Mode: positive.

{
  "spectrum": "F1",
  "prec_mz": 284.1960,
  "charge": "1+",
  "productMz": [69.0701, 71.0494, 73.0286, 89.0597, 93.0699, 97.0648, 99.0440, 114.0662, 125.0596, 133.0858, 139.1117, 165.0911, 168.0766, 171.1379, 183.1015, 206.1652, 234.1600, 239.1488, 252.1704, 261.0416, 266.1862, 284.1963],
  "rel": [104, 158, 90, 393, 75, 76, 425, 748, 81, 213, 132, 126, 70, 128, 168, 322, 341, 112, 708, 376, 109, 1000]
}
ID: Mass differences fit H2O to 266.1862, CH4O to 252.1704. Ranked ion formulas (unconfirmed): C14H26N3O3+ 0.82. If right, neutral C14H25N3O3, [M+H]+. If C14H26N3O3+: main product ions: 266.1862 C14H24N3O2+, 252.1704 C13H22N3O2+, 234.1600 C13H20N3O+, 206.1652 C12H20N3+, 183.1015 C10H15O3+, 171.1379 C10H19O2+, 168.0766 C7H10N3O2+, 165.0911 C10H13O2+, 139.1117 C9H15O+, 125.0596 C7H9O2+, 114.0662 C4H8N3O+, 99.0440 C5H7O2+, 97.0648 C6H9O+, 93.0699 C7H9+, 73.0286 C3H5O2+, 71.0494 C4H7O+, 69.0701 C5H9+. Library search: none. tR 2.4 min.

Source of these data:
Source given for the study: environmental samples
Instrument: Q Exactive
Preparation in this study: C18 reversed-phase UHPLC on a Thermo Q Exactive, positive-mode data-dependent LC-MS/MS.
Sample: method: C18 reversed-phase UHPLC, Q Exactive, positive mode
Project: EMP 500 Metabolomics
